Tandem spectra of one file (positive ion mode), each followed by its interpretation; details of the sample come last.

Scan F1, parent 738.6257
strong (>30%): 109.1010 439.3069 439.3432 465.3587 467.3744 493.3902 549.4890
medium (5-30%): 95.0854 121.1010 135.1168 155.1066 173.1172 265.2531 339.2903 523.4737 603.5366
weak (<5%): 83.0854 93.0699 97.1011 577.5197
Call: Tentatively CCCCCC=CCC=CCCCCCCCC(=O)OCC(CO)COC(=O)CCCC(=O)OC(CCCCCCCC)CCCCCCCC or a related isomer (C44H80O7, [M+NH4]+). Eluted at 8.8 min. Collision energy 35.
Peaks:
  83.0854: C6H11+
  93.0699: C7H9+
  95.0854: C7H11+
  97.1011: C7H13+
  109.1010: C8H13+
  155.1066: C9H15O2+
  173.1172: C9H17O3+
  265.2531: C18H33O+
  339.2903: C21H39O3+
  439.3069: C25H43O6+
  439.3432: C26H47O5+
  465.3587: C28H49O5+
  467.3744: C28H51O5+
  493.3902: C30H53O5+
  523.4737: C33H63O4+
  549.4890: C35H65O4+ loss of C9H19NO3
  577.5197: C37H69O4+ loss of C7H15NO3
  603.5366: C39H71O4+ loss of C5H13NO3

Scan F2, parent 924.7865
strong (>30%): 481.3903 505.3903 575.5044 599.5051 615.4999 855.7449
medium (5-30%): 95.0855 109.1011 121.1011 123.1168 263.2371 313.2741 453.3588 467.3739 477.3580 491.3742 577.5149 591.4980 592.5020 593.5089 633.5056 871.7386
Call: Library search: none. No confident formula. Small ions: 123.1168 C9H15+, 109.1011 C8H13+, 95.0855 C7H11+. Eluted at 8.8 min. Collision energy 35.

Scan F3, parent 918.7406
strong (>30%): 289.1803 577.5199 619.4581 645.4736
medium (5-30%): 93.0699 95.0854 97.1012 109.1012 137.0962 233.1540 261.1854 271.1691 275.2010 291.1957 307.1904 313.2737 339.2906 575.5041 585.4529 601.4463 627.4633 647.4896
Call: Ion formula probably C55H100NO9+. Eluted at 8.9 min. Collision energy 35.
Peaks:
  93.0699: C7H9+
  95.0854: C7H11+
  97.1012: C7H13+
  109.1012: C8H13+
  137.0962: C9H13O+
  233.1540: C15H21O2+
  261.1854: C17H25O2+
  271.1691: C18H23O2+
  275.2010: C18H27O2+
  289.1803: C18H25O3+
  291.1957: C18H27O3+
  307.1904: C18H27O4+
  313.2737: C19H37O3+
  339.2906: C21H39O3+
  575.5041: C37H67O4+
  577.5199: C37H69O4+
  585.4529: C37H61O5+
  601.4463: C37H61O6+
  619.4581: C37H63O7+
  645.4736: C39H65O7+
  647.4896: C39H67O7+

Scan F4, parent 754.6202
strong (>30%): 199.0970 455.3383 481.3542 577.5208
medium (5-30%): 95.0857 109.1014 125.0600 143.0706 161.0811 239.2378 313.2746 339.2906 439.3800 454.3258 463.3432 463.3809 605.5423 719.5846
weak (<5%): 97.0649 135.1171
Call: Ion formula probably C44H84NO8+. Eluted at 8.8 min. Collision energy 35.
Peaks:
  95.0857: C7H11+
  97.0649: C6H9O+
  109.1014: C8H13+
  125.0600: C7H9O2+
  143.0706: C7H11O3+
  161.0811: C7H13O4+
  199.0970: C10H15O4+
  239.2378: C16H31O+
  313.2746: C19H37O3+
  339.2906: C21H39O3+
  439.3800: C27H51O4+
  455.3383: C26H47O6+
  481.3542: C28H49O6+
  577.5208: C37H69O4+ loss of C7H15NO4
  719.5846: C44H79O7+ loss of H2O + NH3

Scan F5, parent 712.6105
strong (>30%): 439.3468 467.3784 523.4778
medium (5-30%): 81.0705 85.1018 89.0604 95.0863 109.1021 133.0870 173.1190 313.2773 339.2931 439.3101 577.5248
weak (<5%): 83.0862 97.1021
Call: Composition C42H82NO7+; not identified further. Eluted at 8.8 min. Collision energy 35.

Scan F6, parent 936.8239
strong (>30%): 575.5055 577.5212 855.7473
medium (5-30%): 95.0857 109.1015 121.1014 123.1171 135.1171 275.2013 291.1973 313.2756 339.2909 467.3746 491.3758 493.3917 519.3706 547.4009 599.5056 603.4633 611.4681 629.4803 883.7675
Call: Likely formula C57H106O8 ([M+NH4]+, ion C57H110NO8+). The spectrum may be mixed. Eluted at 8.8 min. Collision energy 35.
Peaks:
  95.0857: C7H11+
  109.1015: C8H13+
  123.1171: C9H15+
  275.2013: C18H27O2+
  291.1973: C21H25N+•
  313.2756: C22H35N+•
  339.2909: C21H39O3+
  467.3746: C28H51O5+
  491.3758: C33H49NO2+•
  493.3917: C33H51NO2+•
  575.5055: C37H67O4+
  577.5212: C37H69O4+
  855.7473: C55H99O6+ loss of C2H11NO2

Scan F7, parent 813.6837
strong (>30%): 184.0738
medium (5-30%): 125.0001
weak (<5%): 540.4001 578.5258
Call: Likely formula C47H93N2O6P ([M+H]+, ion C47H94N2O6P+). The spectrum may be mixed. Eluted at 8.8 min. Collision energy 35.
Peaks:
  125.0001: C2H6O4P+
  184.0738: C5H15NO4P+
  578.5258: C33H73NO4P+

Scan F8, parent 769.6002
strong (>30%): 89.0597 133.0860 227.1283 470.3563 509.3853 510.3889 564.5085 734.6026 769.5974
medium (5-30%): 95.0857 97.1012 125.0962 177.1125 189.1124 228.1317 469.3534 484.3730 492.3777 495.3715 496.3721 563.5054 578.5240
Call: Ion formula probably C46H82NaO7+. This ion alone may not settle the call. The spectrum may be mixed. Eluted at 8.8 min. Collision energy 35.
Peaks:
  95.0857: C7H11+
  97.1012: C7H13+
  125.0962: C8H13O+
  189.1124: C9H17O4+
  227.1283: C12H19O4+
  469.3534: C27H49O6+
  509.3853: C30H53O6+
  563.5054: C36H67O4+
  769.5974: C46H82NaO7+ precursor

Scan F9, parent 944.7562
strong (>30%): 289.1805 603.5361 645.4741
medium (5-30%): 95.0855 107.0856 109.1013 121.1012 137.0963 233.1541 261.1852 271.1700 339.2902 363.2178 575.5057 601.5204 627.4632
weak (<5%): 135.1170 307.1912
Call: Ion formula probably C57H102NO9+. Eluted at 8.8 min. Collision energy 35.
Peaks:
  95.0855: C7H11+
  107.0856: C8H11+
  109.1013: C8H13+
  137.0963: C9H13O+
  233.1541: C15H21O2+
  261.1852: C17H25O2+
  271.1700: C18H23O2+
  289.1805: C18H25O3+
  307.1912: C18H27O4+
  339.2902: C21H39O3+
  363.2178: C21H31O5+
  575.5057: C37H67O4+
  601.5204: C39H69O4+
  603.5361: C39H71O4+
  627.4632: C39H63O6+
  645.4741: C39H65O7+

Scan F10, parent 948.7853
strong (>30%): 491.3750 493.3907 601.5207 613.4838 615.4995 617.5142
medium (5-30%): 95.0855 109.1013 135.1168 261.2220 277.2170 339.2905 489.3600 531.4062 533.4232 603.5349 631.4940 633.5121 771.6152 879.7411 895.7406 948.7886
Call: Ion formula probably C57H106NO9+. Eluted at 8.8 min. Collision energy 35.
Peaks:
  95.0855: C7H11+
  109.1013: C8H13+
  261.2220: C18H29O+
  277.2170: C18H29O2+
  339.2905: C21H39O3+
  491.3750: C30H51O5+
  493.3907: C30H53O5+
  531.4062: C33H55O5+
  601.5207: C39H69O4+
  603.5349: C39H71O4+
  615.4995: C39H67O5+
  617.5142: C39H69O5+
  631.4940: C39H67O6+
  633.5121: C39H69O6+
  895.7406: C57H99O7+ loss of 2 H2O + NH3
  948.7886: C57H106NO9+ precursor

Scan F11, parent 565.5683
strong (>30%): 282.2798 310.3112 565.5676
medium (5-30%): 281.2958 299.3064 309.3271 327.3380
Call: Likely N-[2-(hexadecanoylamino)ethyl]octadecanamide, CCCCCCCCCCCCCCCCCC(=O)NCCNC(=O)CCCCCCCCCCCCCCC or a close isomer (C36H72N2O2, [M+H]+). Eluted at 8.8 min. Collision energy 35.
Peaks:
  281.2958: C18H37N2+
  282.2798: C18H36NO+
  299.3064: C18H39N2O+
  309.3271: C20H41N2+
  310.3112: C20H40NO+
  327.3380: C20H43N2O+
  565.5676: C36H73N2O2+ precursor
Chance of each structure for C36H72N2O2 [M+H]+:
  N-[2-(hexadecanoylamino)ethyl]octadecanamide, CCCCCCCCCCCCCCCCCC(=O)NCCNC(=O)CCCCCCCCCCCCCCC: 0.73
  something else: 0.27

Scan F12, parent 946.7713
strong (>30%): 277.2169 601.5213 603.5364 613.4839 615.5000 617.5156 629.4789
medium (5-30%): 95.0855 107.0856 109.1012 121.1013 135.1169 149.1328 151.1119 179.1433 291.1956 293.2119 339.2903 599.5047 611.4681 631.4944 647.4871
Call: Ion formula probably C57H104NO9+. Eluted at 8.8 min. Collision energy 35.
Peaks:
  95.0855: C7H11+
  107.0856: C8H11+
  109.1012: C8H13+
  149.1328: C11H17+
  151.1119: C10H15O+
  179.1433: C12H19O+
  277.2169: C18H29O2+
  291.1956: C18H27O3+
  293.2119: C18H29O3+
  339.2903: C21H39O3+
  599.5047: C39H67O4+
  601.5213: C39H69O4+
  603.5364: C39H71O4+
  613.4839: C39H65O5+
  615.5000: C39H67O5+
  617.5156: C39H69O5+
  629.4789: C39H65O6+
  631.4944: C39H67O6+
  647.4871: C39H67O7+

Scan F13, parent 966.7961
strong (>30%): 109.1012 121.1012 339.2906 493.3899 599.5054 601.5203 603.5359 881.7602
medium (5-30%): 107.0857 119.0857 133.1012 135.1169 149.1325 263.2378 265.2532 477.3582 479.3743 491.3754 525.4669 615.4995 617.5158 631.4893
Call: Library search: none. No confident formula. Small ions: 149.1325 C11H17+, 133.1012 C10H13+, 119.0857 C9H11+, 109.1012 C8H13+, 107.0857 C8H11+. Eluted at 8.8 min. Collision energy 35.

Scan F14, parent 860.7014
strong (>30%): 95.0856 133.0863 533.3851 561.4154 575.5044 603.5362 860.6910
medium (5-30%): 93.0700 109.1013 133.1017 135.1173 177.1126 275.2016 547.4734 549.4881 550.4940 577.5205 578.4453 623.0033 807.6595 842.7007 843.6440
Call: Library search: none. No confident formula. Small ions: 133.1017 C10H13+, 133.0863 C6H13O3+, 109.1013 C8H13+, 95.0856 C7H11+, 93.0700 C7H9+. Eluted at 8.9 min. Collision energy 35.

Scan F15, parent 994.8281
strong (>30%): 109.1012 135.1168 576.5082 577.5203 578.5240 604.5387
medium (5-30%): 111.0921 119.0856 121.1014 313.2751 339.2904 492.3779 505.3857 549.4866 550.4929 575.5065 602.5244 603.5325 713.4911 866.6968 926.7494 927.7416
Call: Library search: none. No confident formula. Small ions: 119.0856 C9H11+, 111.0921 C6H11N2+, 109.1012 C8H13+. Eluted at 8.8 min. Collision energy 35.

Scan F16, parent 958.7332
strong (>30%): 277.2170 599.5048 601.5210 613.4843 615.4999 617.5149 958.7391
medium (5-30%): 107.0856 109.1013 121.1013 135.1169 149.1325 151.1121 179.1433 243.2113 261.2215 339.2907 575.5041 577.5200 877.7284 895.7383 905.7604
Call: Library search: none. No confident formula. Small ions: 151.1121 C10H15O+, 149.1325 C11H17+, 109.1013 C8H13+, 107.0856 C8H11+. The spectrum may be mixed. Eluted at 8.8 min. Collision energy 35.

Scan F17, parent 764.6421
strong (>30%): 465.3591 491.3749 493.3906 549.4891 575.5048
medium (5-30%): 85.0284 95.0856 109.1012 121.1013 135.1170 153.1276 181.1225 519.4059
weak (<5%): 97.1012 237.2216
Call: Likely formula C46H82O7 ([M+NH4]+, ion C46H86NO7+). Eluted at 8.8 min. Collision energy 35.
Peaks:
  85.0284: C4H5O2+
  95.0856: C7H11+
  97.1012: C7H13+
  109.1012: C8H13+
  153.1276: C10H17O+
  181.1225: C11H17O2+
  237.2216: C16H29O+
  465.3591: C28H49O5+
  491.3749: C30H51O5+
  493.3906: C30H53O5+
  519.4059: C32H55O5+
  549.4891: C35H65O4+
  575.5048: C37H67O4+ loss of C9H19NO3

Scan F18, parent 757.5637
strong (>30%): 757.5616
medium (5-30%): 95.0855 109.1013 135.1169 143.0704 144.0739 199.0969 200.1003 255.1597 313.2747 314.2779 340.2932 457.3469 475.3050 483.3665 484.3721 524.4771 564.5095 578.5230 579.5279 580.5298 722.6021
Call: Ion formula probably C44H78NaO8+. This scan alone may not settle the call. Eluted at 8.8 min. Collision energy 35.
Peaks:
  95.0855: C7H11+
  109.1013: C8H13+
  143.0704: C7H11O3+
  199.0969: C10H15O4+
  255.1597: C14H23O4+
  313.2747: C19H37O3+
  757.5616: C44H78NaO8+ precursor

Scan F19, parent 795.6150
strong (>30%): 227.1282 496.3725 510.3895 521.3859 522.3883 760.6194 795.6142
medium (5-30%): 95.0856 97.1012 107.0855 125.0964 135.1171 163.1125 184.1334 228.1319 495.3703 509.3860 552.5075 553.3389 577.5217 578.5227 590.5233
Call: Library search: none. No confident formula. Small ions: 163.1125 C11H15O+, 125.0964 C8H13O+, 107.0855 C8H11+, 97.1012 C7H13+, 95.0856 C7H11+. Eluted at 8.8 min. Collision energy 35.

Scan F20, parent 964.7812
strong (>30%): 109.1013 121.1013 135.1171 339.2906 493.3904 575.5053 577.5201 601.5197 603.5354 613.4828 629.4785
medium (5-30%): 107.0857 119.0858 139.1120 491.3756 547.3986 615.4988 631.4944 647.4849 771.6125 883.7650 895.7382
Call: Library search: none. No confident formula. Small ions: 139.1120 C9H15O+, 119.0858 C9H11+, 109.1013 C8H13+, 107.0857 C8H11+. Eluted at 8.9 min. Collision energy 35.

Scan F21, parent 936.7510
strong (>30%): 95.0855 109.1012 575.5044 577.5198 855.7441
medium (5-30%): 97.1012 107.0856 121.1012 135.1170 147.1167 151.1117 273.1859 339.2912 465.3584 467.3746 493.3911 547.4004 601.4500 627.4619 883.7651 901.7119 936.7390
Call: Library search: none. No confident formula. Losses from the precursor: H2O + NH3 to 901.7119. Small ions: 151.1117 C10H15O+, 147.1167 C11H15+, 109.1012 C8H13+, 107.0856 C8H11+, 97.1012 C7H13+, 95.0855 C7H11+. Eluted at 8.8 min. Collision energy 35.

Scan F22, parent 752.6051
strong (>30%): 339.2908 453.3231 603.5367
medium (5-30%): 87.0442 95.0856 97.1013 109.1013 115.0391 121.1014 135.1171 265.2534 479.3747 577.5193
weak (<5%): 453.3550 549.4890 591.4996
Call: Ion formula probably C44H82NO8+. Eluted at 8.8 min. Collision energy 35.
Peaks:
  87.0442: C4H7O2+
  95.0856: C7H11+
  97.1013: C7H13+
  109.1013: C8H13+
  115.0391: C5H7O3+
  265.2534: C18H33O+
  339.2908: C21H39O3+
  453.3231: C26H45O6+
  479.3747: C29H51O5+
  549.4890: C35H65O4+
  577.5193: C37H69O4+ loss of C7H13NO4
  591.4996: C37H67O5+ loss of C7H15NO3
  603.5367: C39H71O4+ loss of C5H11NO4

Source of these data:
Organism: Homo sapiens
Mass spectrometer: Obitrap ID-X Tribrid
Sample metadata: material: tibial bone; decomposition stage: Fresh; method: reversed-phase C18, positive ESI, lipidomics; time: 2-10 days (fresh, pre-placement); clinical group: deceased body donor
Project: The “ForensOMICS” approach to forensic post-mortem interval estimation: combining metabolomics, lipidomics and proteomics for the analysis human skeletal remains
